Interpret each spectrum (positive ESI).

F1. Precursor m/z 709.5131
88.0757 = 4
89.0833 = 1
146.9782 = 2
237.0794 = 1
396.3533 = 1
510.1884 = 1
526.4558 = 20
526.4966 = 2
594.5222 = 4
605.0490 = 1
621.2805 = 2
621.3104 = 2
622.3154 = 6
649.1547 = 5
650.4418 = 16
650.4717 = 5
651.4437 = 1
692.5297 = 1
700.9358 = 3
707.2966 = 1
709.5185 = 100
Neutral losses: C3H9N to 650.4418. Low-mass fragments fit 88.0757 C4H10NO+. Formula: undetermined. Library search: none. tR 303 s.

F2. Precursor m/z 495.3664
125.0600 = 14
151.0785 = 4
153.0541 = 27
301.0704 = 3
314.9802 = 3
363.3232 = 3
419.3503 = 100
Formula candidates: C29H51O6+ (score 0.70, explains 64%). The first would be C29H50O6 as [M+H]+. Assuming C29H51O6+: main product ions: 419.3503 C27H47O3+, 153.0541 C8H9O3+, 125.0600 C7H9O2+. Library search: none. tR 304 s.

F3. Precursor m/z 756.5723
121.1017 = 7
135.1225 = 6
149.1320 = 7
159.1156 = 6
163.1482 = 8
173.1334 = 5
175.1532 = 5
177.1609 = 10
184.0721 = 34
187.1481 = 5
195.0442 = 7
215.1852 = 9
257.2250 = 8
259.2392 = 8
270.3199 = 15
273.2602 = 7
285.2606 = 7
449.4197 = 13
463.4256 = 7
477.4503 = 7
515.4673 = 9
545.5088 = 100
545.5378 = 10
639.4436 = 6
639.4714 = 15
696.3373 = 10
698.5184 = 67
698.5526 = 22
Low-mass fragments fit 173.1334 C13H17+, 163.1482 C12H19+, 121.1017 C9H13+. Formula: undetermined. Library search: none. tR 307 s.

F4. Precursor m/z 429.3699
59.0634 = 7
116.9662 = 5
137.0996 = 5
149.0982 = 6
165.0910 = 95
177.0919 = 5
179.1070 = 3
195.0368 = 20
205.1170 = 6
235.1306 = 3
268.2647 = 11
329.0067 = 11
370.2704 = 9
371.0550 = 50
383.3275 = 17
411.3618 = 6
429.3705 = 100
Ion formula probably C29H49O2+. This scan alone may not settle the call. tR 327 s.

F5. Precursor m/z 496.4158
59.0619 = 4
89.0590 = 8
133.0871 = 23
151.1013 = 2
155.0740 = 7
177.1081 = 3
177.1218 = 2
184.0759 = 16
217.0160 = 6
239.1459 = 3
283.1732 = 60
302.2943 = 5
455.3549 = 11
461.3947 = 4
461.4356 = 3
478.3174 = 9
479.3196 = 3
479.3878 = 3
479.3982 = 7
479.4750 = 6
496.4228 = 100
Low-mass fragments fit 133.0871 C6H13O3+, 89.0590 C4H9O2+. Formula: undetermined. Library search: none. tR 342 s.

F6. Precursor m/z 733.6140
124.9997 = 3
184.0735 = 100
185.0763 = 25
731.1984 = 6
Formula candidates: C41H86N2O6P+ (score 0.12, explains 82%). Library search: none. tR 368 s.

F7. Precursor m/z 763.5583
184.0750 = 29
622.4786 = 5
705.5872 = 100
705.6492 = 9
Ion formula probably C40H80N2O9P+. Much of the strong signal is not assigned to this ion. tR 369 s.

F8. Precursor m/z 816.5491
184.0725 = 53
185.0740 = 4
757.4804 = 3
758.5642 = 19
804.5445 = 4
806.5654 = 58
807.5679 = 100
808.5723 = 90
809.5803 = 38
Ion formula probably C45H80NNaO8P+. This spectrum alone may not be enough to confirm it. Much of the strong signal is not assigned to this ion. tR 369 s.

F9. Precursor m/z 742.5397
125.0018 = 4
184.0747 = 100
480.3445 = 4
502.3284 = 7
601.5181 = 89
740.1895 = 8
Ion formula probably C41H77NO8P+. tR 395 s.
Peak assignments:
  184.0747: C5H15NO4P+
  480.3445: C24H51NO6P+
  502.3284: C26H49NO6P+
  601.5181: C39H69O4+

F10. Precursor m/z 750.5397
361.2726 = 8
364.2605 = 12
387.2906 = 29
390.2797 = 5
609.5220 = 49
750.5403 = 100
Composition C43H77NO7P+; not identified further. Likely class: Glycerophospholipids. tR 406 s.
Peak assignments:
  361.2726: C23H37O3+
  364.2605: C18H39NO4P+
  387.2906: C25H39O3+
  750.5403: C43H77NO7P+ (precursor)

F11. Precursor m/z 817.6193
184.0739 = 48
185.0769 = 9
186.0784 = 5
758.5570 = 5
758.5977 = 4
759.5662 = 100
Likely formula C48H85N2O6P ([M+H]+, ion C48H86N2O6P+). tR 448 s.
Peak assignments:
  184.0739: C5H15NO4P+
  759.5662: C46H80O6P+ (loss of C2H6N2)

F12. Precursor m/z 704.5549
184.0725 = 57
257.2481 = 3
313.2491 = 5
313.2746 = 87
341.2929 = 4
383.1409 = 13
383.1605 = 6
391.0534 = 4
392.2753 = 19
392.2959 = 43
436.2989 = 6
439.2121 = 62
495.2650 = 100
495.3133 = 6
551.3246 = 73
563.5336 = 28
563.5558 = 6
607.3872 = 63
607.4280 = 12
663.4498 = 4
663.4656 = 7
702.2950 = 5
Composition C39H79NO7P+; not identified further. tR 462 s.

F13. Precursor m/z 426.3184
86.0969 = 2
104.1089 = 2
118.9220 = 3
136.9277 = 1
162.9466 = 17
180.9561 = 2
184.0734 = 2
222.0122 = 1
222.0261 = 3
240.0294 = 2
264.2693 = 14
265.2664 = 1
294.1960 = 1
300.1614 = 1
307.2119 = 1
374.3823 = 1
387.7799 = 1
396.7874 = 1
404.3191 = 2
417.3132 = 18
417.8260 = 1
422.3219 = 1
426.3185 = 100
Neutral losses: C6H10O5 to 264.2693. Low-mass fragments fit 86.0969 C5H12N+. Formula: undetermined. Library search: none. tR 467 s.

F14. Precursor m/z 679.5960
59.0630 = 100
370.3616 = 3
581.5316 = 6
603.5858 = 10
Composition C41H79N2O5+; not identified further. This ion alone may not settle the call. tR 490 s.

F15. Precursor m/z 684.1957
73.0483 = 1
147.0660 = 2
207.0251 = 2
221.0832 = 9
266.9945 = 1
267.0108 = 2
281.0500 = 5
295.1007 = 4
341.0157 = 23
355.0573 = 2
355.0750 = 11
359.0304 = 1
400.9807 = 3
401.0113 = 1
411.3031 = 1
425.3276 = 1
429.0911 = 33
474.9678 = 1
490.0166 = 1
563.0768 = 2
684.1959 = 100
Reads as siloxane background ion. tR 494 s.

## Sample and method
Source: Homo sapiens
Study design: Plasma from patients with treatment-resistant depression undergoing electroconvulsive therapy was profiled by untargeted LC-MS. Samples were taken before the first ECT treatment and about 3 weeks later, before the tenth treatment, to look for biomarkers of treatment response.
Sample metadata: treatment: electroconvulsive therapy; time: baseline before first ECT; clinical group: treatment-resistant depression; method: QTOF positive mode; material: blood plasma
Title: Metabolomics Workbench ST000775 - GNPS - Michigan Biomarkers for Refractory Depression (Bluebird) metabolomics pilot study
